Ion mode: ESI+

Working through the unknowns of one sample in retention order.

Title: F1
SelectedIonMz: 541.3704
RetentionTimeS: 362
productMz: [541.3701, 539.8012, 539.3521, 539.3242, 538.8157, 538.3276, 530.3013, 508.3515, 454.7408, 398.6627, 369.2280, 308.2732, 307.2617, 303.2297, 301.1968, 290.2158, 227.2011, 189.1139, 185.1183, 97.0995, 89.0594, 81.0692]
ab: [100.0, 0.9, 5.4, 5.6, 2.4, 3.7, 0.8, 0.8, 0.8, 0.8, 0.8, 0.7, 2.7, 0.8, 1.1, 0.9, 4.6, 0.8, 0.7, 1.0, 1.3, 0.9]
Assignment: Fragments with one fitting formula: 89.0594 C4H9O2+, 81.0692 C6H9+. Commonly read as 89.0594 (polyethylene glycol unit), though other structures fit.

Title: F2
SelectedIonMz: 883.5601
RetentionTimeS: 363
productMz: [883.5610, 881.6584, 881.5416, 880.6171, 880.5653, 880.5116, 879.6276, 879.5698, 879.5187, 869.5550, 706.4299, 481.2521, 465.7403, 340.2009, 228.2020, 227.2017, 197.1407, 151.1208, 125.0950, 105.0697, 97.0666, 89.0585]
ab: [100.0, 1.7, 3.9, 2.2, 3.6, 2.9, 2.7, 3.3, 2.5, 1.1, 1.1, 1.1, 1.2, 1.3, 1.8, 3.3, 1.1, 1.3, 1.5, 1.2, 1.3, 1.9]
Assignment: Ion formula probably C42H84NaO17+. Another ion of the same compound would help confirm this.

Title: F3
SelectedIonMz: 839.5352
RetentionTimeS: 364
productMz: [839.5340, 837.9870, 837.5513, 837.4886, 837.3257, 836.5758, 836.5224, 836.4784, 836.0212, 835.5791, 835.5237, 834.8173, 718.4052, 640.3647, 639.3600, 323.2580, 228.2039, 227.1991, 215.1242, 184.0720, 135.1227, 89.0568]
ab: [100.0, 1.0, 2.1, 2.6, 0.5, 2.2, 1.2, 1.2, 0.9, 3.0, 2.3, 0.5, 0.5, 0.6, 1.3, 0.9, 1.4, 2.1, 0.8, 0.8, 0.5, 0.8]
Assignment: Ion formula probably C40H80NaO16+. Another ion of the same compound would help confirm this.

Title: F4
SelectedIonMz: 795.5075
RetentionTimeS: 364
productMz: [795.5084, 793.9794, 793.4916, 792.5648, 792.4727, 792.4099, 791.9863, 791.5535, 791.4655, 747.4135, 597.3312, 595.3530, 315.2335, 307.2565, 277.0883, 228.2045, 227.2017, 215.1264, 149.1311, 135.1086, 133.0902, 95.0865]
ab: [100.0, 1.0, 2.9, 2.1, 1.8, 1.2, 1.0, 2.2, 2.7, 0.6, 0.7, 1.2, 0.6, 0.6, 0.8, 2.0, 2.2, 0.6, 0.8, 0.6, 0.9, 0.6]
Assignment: Composition C38H76NaO15+; not identified further. Another ion of the same compound would help confirm this.

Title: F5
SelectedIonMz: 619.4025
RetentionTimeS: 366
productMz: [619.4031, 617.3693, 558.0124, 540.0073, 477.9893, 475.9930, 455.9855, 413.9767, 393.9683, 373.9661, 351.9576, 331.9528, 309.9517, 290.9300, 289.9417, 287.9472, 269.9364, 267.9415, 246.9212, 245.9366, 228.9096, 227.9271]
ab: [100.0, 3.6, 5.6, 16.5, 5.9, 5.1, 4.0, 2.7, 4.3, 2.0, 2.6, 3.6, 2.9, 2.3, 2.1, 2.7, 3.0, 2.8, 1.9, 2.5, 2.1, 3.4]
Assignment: Ion formula probably C30H60NaO11+. This scan alone may not settle the call.

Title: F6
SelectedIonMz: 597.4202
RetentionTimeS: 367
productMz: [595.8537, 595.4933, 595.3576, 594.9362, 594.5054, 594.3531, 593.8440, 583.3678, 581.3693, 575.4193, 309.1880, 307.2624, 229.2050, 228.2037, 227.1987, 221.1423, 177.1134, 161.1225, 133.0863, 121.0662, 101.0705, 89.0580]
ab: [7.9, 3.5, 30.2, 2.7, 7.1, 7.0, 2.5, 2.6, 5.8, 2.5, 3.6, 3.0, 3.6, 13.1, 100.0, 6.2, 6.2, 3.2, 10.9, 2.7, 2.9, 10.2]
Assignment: C30H61O11+; most likely C30H60O11 as [M+H]+. No structure assigned. This scan alone may not settle the call. Confidence 0.74.
Structure candidates for C30H60O11 [M+H]+, most likely first: CCCCCCCCCCCC(=O)OCCOCCOCCOCCOCCOCCOCCOCCOCCO, p=0.15; something else, p=0.85
Peak formulas, by exact mass: 227.1987 = C14H27O2+

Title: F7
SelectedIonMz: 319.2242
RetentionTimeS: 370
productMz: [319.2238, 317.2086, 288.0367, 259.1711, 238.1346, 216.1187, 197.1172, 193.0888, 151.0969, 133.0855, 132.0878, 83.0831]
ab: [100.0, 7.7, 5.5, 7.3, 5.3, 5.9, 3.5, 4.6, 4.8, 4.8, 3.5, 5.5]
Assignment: Composition C18H32NaO3+; not identified further. Another ion of the same compound would help confirm this.

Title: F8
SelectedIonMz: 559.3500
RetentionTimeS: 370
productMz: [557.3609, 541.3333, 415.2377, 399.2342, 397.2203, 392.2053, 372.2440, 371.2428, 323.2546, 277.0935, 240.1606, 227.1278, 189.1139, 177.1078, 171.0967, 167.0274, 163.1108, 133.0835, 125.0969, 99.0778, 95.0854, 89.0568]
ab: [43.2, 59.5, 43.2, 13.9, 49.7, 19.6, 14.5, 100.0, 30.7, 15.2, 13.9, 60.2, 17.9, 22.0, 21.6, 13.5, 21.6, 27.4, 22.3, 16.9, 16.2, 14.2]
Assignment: Ion formula probably C29H51O10+. This scan alone may not settle the call.

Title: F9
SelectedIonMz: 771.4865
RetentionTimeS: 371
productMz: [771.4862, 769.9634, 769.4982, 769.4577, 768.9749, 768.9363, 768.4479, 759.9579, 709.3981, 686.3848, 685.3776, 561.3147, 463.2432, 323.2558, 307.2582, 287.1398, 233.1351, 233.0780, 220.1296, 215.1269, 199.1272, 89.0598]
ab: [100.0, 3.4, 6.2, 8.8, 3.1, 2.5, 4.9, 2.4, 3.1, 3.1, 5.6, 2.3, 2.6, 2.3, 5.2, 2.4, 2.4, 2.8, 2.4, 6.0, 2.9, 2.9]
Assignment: Ion formula probably C41H71O13+. This scan alone may not settle the call.

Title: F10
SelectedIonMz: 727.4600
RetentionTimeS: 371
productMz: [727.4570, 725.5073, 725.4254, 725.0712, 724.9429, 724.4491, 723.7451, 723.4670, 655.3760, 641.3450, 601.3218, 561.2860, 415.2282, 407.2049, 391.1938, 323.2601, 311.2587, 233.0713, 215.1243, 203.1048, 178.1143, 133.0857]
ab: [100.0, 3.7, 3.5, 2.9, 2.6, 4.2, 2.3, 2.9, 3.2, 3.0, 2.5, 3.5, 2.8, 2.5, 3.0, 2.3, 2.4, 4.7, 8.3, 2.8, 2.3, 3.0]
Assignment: Ion formula probably C39H67O12+. This scan alone may not settle the call.

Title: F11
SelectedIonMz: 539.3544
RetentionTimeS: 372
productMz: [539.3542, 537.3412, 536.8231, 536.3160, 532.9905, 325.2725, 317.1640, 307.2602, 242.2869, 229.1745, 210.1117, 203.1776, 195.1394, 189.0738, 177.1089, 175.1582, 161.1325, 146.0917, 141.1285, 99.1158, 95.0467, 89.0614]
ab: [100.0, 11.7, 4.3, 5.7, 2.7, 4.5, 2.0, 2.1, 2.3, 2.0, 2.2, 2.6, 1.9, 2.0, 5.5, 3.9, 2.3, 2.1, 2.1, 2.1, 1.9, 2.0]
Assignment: Fragments with one fitting formula: 146.0917 C5H12N3O2+, 99.1158 C7H15+.

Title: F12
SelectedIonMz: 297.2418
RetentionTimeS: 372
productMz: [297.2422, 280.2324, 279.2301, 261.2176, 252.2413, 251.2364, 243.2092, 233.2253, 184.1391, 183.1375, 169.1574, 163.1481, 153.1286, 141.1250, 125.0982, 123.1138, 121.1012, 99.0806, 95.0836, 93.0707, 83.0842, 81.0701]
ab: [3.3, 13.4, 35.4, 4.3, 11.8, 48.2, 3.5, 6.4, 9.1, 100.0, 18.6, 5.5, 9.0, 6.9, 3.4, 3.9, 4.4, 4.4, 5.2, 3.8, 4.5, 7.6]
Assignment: C18H33O3+; most likely C18H32O3 as [M+H]+. No structure assigned. Confidence 0.88.
Peak formulas, by exact mass: 297.2422 = precursor; 279.2301 = C18H31O2+ (H2O lost); 251.2364 = C17H31O+ (CH2O2 lost); 233.2253 = C17H29+ (CH2O2 + H2O lost); 183.1375 = C11H19O2+; 169.1574 = C11H21O+; 163.1481 = C12H19+; 121.1012 = C9H13+; 99.0806 = C6H11O+; 83.0842 = C6H11+; 81.0701 = C6H9+

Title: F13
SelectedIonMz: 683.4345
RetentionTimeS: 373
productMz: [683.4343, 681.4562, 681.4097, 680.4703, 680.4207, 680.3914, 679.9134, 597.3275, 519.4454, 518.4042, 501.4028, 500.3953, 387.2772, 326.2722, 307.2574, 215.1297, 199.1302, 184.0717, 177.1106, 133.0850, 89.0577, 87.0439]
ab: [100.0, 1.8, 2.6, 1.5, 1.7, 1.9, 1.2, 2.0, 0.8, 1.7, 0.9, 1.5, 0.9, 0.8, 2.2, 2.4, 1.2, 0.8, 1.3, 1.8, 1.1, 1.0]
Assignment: Ion formula probably C37H63O11+. This scan alone may not settle the call.

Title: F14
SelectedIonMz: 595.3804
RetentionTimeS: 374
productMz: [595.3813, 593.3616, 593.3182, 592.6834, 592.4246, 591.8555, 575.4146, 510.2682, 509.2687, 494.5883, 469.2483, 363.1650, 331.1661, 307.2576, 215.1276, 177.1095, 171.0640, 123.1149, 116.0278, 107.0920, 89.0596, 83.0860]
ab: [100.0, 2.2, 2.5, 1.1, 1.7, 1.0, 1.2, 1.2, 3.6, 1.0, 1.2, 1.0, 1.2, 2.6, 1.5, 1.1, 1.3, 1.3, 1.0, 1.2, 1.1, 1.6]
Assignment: Ion formula probably C31H56NaO9+. Another ion of the same compound would help confirm this.

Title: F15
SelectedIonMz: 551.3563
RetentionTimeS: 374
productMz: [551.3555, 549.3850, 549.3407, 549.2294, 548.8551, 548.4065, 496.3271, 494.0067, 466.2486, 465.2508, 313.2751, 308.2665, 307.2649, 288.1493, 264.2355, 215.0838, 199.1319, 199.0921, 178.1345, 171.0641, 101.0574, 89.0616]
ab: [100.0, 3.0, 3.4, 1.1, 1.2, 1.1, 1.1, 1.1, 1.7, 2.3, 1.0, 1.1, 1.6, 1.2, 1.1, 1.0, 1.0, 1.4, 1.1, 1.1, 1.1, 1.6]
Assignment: Ion formula probably C29H52NaO8+. Another ion of the same compound would help confirm this.

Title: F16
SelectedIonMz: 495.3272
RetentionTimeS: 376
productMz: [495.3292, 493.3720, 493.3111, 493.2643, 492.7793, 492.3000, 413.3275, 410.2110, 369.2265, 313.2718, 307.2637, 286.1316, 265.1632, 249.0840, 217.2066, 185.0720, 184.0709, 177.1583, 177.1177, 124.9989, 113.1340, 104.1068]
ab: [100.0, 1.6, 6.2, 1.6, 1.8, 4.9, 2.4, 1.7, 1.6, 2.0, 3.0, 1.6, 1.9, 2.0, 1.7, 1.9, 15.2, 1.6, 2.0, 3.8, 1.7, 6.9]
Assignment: Fragments with one fitting formula: 104.1068 C5H14NO+. Commonly read as 104.1068 (choline), though other structures fit.

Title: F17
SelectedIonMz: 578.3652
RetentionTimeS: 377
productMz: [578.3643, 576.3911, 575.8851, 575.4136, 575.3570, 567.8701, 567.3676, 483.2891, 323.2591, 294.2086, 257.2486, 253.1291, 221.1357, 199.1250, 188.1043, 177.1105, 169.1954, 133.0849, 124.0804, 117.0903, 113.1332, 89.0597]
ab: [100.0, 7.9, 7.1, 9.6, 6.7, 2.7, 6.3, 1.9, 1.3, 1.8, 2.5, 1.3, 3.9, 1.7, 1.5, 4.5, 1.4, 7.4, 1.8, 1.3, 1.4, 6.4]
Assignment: Fragments with one fitting formula: 117.0903 C6H13O2+, 89.0597 C4H9O2+. Commonly read as 89.0597 (polyethylene glycol unit), though other structures fit.

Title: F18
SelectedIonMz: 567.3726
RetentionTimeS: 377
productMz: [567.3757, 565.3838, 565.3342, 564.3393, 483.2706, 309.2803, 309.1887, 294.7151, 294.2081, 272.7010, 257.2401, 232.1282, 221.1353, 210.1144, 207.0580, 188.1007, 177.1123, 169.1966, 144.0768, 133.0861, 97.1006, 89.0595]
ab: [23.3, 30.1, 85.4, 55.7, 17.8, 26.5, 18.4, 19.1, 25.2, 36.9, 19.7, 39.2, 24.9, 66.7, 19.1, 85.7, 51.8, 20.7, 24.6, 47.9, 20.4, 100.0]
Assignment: Fragments with one fitting formula: 97.1006 C7H13+, 89.0595 C4H9O2+. Commonly read as 89.0595 (polyethylene glycol unit), though other structures fit.

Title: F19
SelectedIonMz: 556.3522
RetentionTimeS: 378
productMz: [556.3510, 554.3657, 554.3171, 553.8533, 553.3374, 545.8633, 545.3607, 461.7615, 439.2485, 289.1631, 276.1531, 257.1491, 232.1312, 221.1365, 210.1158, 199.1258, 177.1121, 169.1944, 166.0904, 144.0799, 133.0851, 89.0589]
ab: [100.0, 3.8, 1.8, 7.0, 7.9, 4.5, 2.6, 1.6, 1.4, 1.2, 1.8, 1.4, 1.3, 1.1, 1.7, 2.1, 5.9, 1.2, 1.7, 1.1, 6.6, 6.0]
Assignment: Fragments with one fitting formula: 169.1944 C12H25+, 144.0799 C10H10N+, 133.0851 C6H13O3+, 89.0589 C4H9O2+. Commonly read as 133.0851 (polyethylene glycol unit), 89.0589 (polyethylene glycol unit), though other structures fit.

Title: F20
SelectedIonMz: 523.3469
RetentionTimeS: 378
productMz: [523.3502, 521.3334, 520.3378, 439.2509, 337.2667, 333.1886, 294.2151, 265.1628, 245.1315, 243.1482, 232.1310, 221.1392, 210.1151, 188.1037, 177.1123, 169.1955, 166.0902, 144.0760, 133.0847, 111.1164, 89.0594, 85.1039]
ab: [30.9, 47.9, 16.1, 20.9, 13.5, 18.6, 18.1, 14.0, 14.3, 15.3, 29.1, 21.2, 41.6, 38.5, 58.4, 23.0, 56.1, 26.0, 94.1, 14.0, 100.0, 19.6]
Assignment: Fragments with one fitting formula: 144.0760 C5H10N3O2+, 111.1164 C8H15+, 89.0594 C4H9O2+. Commonly read as 89.0594 (polyethylene glycol unit), though other structures fit.

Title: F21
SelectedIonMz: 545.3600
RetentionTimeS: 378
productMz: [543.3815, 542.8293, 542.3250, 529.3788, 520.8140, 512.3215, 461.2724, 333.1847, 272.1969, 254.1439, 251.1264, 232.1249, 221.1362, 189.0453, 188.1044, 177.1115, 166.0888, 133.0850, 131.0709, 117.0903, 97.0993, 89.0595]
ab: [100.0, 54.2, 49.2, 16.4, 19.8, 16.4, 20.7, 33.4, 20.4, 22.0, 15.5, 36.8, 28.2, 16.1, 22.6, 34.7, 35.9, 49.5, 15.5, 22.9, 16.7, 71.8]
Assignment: Fragments with one fitting formula: 117.0903 C6H13O2+, 89.0595 C4H9O2+. Commonly read as 89.0595 (polyethylene glycol unit), though other structures fit.

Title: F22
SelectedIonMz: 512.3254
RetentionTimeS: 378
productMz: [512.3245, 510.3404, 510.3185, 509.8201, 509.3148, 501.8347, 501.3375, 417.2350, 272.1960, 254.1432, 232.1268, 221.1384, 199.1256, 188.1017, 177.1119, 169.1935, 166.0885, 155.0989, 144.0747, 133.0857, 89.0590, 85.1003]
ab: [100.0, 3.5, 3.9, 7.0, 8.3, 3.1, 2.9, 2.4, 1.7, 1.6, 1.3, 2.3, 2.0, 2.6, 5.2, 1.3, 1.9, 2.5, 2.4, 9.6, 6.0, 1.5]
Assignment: Fragments with one fitting formula: 169.1935 C12H25+, 133.0857 C6H13O3+, 89.0590 C4H9O2+, 85.1003 C6H13+. Commonly read as 133.0857 (polyethylene glycol unit), 89.0590 (polyethylene glycol unit), though other structures fit.
